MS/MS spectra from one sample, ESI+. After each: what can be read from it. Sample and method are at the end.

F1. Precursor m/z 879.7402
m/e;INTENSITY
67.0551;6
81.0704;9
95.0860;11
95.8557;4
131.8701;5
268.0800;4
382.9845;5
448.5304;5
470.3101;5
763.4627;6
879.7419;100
Ion C52H99N2O8+, likely [M+NH4]+ of C52H95NO8; structure open. RT 928 s.
Assigned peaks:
67.0551 C5H7+
81.0704 C6H9+
95.0860 C7H11+
879.7419 C52H99N2O8+ precursor

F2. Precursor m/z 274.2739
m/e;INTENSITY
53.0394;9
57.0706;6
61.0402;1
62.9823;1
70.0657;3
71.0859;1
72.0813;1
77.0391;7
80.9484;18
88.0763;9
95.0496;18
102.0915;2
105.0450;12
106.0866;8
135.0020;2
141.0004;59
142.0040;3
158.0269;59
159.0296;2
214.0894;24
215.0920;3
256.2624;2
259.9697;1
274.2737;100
The ion is C16H36NO2+. Much of the strong signal is not assigned to this ion. RT 929 s.

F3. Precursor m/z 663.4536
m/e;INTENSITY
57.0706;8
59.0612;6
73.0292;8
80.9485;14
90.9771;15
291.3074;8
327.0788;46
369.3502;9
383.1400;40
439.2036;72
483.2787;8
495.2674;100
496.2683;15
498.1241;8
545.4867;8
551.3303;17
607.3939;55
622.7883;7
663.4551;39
Likely Tris(2,4-di-tert-butylphenyl)phosphate, CC(C)(C)c1ccc(OP(=O)(Oc2ccc(C(C)(C)C)cc2C(C)(C)C)Oc2ccc(C(C)(C)C)cc2C(C)(C)C)c(C(C)(C)C)c1 or a close isomer (C42H63O4P, [M+H]+). Class: Organic phosphoric acids and derivatives. RT 932 s.
Assigned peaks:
57.0706 C4H9+
291.3074 C21H39+
327.0788 C18H16O4P+
383.1400 C22H24O4P+
439.2036 C26H32O4P+
495.2674 C30H40O4P+
551.3303 C34H48O4P+
607.3939 C38H56O4P+
663.4551 C42H64O4P+ precursor
Candidates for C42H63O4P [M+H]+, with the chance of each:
Tris(2,4-di-tert-butylphenyl)phosphate, CC(C)(C)c1ccc(OP(=O)(Oc2ccc(C(C)(C)C)cc2C(C)(C)C)Oc2ccc(C(C)(C)C)cc2C(C)(C)C)c(C(C)(C)C)c1, p=0.30
tris(3,5-ditert-butylphenyl) phosphate, CC(C)(C)c1cc(OP(=O)(Oc2cc(C(C)(C)C)cc(C(C)(C)C)c2)Oc2cc(C(C)(C)C)cc(C(C)(C)C)c2)cc(C(C)(C)C)c1, p=0.05
tris[2-(2,4,4-trimethylpentan-2-yl)phenyl] phosphate, CC(C)(C)CC(C)(C)c1ccccc1OP(=O)(Oc1ccccc1C(C)(C)CC(C)(C)C)Oc1ccccc1C(C)(C)CC(C)(C)C, p=0.05
something else, p=0.60

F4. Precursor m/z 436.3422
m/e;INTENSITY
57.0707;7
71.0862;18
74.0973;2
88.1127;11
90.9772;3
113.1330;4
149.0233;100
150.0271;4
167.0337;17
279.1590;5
Ion C26H46NO4+, likely [M+NH4]+ of C26H42O4; structure open. Class: Benzene and substituted derivatives. RT 933 s.
Assigned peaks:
57.0707 C4H9+
71.0862 C5H11+
149.0233 C8H5O3+
167.0337 C8H7O4+
279.1590 C16H23O4+
Candidates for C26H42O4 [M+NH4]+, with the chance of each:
Dinonyl phthalate, CCCCCCCCCOC(=O)c1ccccc1C(=O)OCCCCCCCCC, p=0.11
Octyl decyl phthalate, CCCCCCCCCCOC(=O)c1ccccc1C(=O)OCCCCCCCC, p=0.05
1-O-heptyl 2-O-undecyl benzene-1,2-dicarboxylate, CCCCCCCCCCCOC(=O)c1ccccc1C(=O)OCCCCCCC, p=0.04
bis(2-ethylheptyl) benzene-1,2-dicarboxylate, CCCCCC(CC)COC(=O)c1ccccc1C(=O)OCC(CC)CCCCC, p=0.03
something else, p=0.77

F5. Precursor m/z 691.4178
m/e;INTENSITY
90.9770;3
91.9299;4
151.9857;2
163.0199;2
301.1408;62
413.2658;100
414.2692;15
Ion C40H60NaO8+, likely [M+Na]+ of C40H60O8; structure open. RT 934 s.
Assigned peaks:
301.1408 C16H22NaO4+
413.2658 C24H38NaO4+

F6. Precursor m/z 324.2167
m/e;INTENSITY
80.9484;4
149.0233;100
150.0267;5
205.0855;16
[M+NH4]+ of C18H26O4; a weak lead is 2-O-(3-methylbutyl) 1-O-pentyl benzene-1,2-dicarboxylate, CCCCCOC(=O)c1ccccc1C(=O)OCCC(C)C or something close to it. Class: Benzene and substituted derivatives. RT 935 s.
Assigned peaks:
149.0233 C8H5O3+

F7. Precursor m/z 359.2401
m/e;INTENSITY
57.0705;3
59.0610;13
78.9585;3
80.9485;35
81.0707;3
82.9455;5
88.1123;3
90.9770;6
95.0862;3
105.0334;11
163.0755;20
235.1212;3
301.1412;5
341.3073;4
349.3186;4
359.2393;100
The ion is C17H36NaO6+. This ion alone may not settle the call. RT 936 s.

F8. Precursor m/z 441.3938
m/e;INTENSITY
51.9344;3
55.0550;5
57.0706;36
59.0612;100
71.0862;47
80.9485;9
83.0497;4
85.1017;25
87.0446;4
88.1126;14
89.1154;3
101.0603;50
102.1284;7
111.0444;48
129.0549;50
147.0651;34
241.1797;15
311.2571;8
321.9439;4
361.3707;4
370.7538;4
Ion C27H53O4+, likely [M+H]+ of C27H52O4; structure open. Class: Fatty Acyls. RT 938 s.
Assigned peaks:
55.0550 C4H7+
57.0706 C4H9+
71.0862 C5H11+
83.0497 C5H7O+
85.1017 C6H13+
101.0603 C5H9O2+
111.0444 C6H7O2+
129.0549 C6H9O3+
147.0651 C6H11O4+
241.1797 C14H25O3+
311.2571 C19H35O3+
Candidates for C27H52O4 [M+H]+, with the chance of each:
CCCCCCCCCCCCCOC(=O)CCCCC(=O)OCCCCCCCC (in silico), p=0.14
something else, p=0.86

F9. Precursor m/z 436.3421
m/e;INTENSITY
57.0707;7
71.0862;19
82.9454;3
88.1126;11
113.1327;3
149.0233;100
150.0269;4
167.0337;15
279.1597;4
Ion C26H46NO4+, likely [M+NH4]+ of C26H42O4; structure open. Class: Benzene and substituted derivatives. RT 942 s.
Assigned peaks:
57.0707 C4H9+
71.0862 C5H11+
149.0233 C8H5O3+
167.0337 C8H7O4+
279.1597 C16H23O4+
Candidates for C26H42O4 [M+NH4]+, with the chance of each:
Dinonyl phthalate, CCCCCCCCCOC(=O)c1ccccc1C(=O)OCCCCCCCCC, p=0.11
Octyl decyl phthalate, CCCCCCCCCCOC(=O)c1ccccc1C(=O)OCCCCCCCC, p=0.05
1-O-heptyl 2-O-undecyl benzene-1,2-dicarboxylate, CCCCCCCCCCCOC(=O)c1ccccc1C(=O)OCCCCCCC, p=0.04
bis(2-ethylheptyl) benzene-1,2-dicarboxylate, CCCCCC(CC)COC(=O)c1ccccc1C(=O)OCC(CC)CCCCC, p=0.03
something else, p=0.77

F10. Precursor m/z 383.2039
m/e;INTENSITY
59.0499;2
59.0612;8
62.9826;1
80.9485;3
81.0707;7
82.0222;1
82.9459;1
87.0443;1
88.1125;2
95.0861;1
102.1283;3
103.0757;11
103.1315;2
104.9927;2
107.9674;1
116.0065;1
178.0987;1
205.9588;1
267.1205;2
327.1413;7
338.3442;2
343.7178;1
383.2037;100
[M+Na]+ of C18H32O7, probably Tributyl citrate, CCCCOC(=O)CC(O)(CC(=O)OCCCC)C(=O)OCCCC. RT 943 s.
Assigned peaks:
59.0499 C3H7O+
81.0707 C6H9+
87.0443 C4H7O2+
95.0861 C7H11+
103.0757 C5H11O2+ (*C(=O)OCCCC)
178.0987 C11H14O2+•
267.1205 C12H20NaO5+
327.1413 C14H24NaO7+
383.2037 C18H32NaO7+ precursor
Candidates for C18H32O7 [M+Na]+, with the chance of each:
Tributyl citrate, CCCCOC(=O)CC(O)(CC(=O)OCCCC)C(=O)OCCCC, p=0.70
something else, p=0.30

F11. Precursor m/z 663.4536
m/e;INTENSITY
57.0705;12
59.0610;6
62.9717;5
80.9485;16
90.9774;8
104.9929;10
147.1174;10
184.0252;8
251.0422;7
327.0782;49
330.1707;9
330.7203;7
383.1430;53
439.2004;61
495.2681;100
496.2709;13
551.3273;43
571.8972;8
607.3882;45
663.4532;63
Ion C42H64O4P+, likely [M+H]+ of C42H63O4P; structure open. A better scan would help confirm this. RT 943 s.
Assigned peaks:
57.0705 C4H9+
147.1174 C11H15+
327.0782 C18H16O4P+
383.1430 C22H24O4P+
495.2681 C30H40O4P+
551.3273 C34H48O4P+
663.4532 C42H64O4P+ precursor
Candidates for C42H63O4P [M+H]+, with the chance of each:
Tris(2,4-di-tert-butylphenyl)phosphate, CC(C)(C)c1ccc(OP(=O)(Oc2ccc(C(C)(C)C)cc2C(C)(C)C)Oc2ccc(C(C)(C)C)cc2C(C)(C)C)c(C(C)(C)C)c1, p=0.30
tris(3,5-ditert-butylphenyl) phosphate, CC(C)(C)c1cc(OP(=O)(Oc2cc(C(C)(C)C)cc(C(C)(C)C)c2)Oc2cc(C(C)(C)C)cc(C(C)(C)C)c2)cc(C(C)(C)C)c1, p=0.03
tris(3,4-ditert-butylphenyl) phosphate, CC(C)(C)c1ccc(OP(=O)(Oc2ccc(C(C)(C)C)c(C(C)(C)C)c2)Oc2ccc(C(C)(C)C)c(C(C)(C)C)c2)cc1C(C)(C)C, p=0.03
something else, p=0.64

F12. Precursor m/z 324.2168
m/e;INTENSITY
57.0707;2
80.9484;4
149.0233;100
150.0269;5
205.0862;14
[M+NH4]+ of C18H26O4; a weak lead is 2-O-(3-methylbutyl) 1-O-pentyl benzene-1,2-dicarboxylate, CCCCCOC(=O)c1ccccc1C(=O)OCCC(C)C or something close to it. Class: Benzene and substituted derivatives. RT 944 s.
Assigned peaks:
149.0233 C8H5O3+

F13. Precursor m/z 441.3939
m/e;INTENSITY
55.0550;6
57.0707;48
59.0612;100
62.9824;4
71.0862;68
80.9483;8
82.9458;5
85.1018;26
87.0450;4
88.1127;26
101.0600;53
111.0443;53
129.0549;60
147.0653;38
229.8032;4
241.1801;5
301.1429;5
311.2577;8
Ion C27H53O4+, likely [M+H]+ of C27H52O4; structure open. Class: Fatty Acyls. RT 950 s.
Assigned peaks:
55.0550 C4H7+
57.0707 C4H9+
71.0862 C5H11+
85.1018 C6H13+
87.0450 C4H7O2+
101.0600 C5H9O2+
111.0443 C6H7O2+
129.0549 C6H9O3+
147.0653 C6H11O4+
241.1801 C14H25O3+
311.2577 C19H35O3+
Candidates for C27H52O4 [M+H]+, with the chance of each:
CCCCCCCCCCCCCOC(=O)CCCCC(=O)OCCCCCCCC (in silico), p=0.14
something else, p=0.86

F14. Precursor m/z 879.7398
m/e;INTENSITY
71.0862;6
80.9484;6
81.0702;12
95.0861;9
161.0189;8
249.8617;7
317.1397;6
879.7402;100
A weak lead: HexCer 46:4;O2, C52H95NO8, [M+NH4]+. RT 950 s.
Assigned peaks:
71.0862 C5H11+
81.0702 C6H9+
95.0861 C7H11+
161.0189 C4H5N2O5+
317.1397 C18H21O5+
879.7402 C52H99N2O8+ precursor

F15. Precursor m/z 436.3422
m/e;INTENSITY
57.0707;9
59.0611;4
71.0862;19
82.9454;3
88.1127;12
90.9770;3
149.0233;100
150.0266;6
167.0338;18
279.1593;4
Ion C26H46NO4+, likely [M+NH4]+ of C26H42O4; structure open. Class: Benzene and substituted derivatives. RT 951 s.
Assigned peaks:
57.0707 C4H9+
71.0862 C5H11+
149.0233 C8H5O3+
167.0338 C8H7O4+
Candidates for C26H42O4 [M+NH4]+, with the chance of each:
Dinonyl phthalate, CCCCCCCCCOC(=O)c1ccccc1C(=O)OCCCCCCCCC, p=0.11
Octyl decyl phthalate, CCCCCCCCCCOC(=O)c1ccccc1C(=O)OCCCCCCCC, p=0.05
1-O-heptyl 2-O-undecyl benzene-1,2-dicarboxylate, CCCCCCCCCCCOC(=O)c1ccccc1C(=O)OCCCCCCC, p=0.04
bis(2-ethylheptyl) benzene-1,2-dicarboxylate, CCCCCC(CC)COC(=O)c1ccccc1C(=O)OCC(CC)CCCCC, p=0.03
something else, p=0.77

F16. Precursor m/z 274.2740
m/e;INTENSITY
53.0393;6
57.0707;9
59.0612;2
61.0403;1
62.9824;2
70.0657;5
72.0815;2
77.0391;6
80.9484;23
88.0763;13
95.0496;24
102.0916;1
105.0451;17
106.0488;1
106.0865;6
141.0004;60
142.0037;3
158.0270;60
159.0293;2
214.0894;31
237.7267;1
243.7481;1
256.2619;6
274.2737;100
The ion is C16H36NO2+. Much of the strong signal is not assigned to this ion. RT 952 s.

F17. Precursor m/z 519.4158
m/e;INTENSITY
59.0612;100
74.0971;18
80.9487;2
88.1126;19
Tentative formulas, best first: C31H55N2O4+, score 0.74. If right, neutral C31H54N2O4, [M+H]+. If C31H55N2O4+: assigned ions: 88.1126 C5H14N+, 74.0971 C4H12N+, 59.0612 C2H7N2+. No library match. RT 954 s.

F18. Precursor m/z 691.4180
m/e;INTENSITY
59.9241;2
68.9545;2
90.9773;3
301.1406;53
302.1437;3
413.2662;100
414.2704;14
Ion C40H60NaO8+, likely [M+Na]+ of C40H60O8; structure open. RT 955 s.
Assigned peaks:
301.1406 C16H22NaO4+
413.2662 C24H38NaO4+

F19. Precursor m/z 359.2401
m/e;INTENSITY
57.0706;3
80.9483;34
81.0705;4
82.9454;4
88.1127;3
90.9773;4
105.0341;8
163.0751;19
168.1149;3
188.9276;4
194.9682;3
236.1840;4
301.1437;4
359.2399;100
The ion is C17H36NaO6+. This ion alone may not settle the call. RT 958 s.

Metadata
Source: Homo sapiens
Study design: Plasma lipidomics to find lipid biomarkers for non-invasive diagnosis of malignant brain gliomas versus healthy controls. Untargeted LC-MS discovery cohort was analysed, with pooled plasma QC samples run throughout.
Extract: chloroform/methanol (2:1)
Material: plasma
Data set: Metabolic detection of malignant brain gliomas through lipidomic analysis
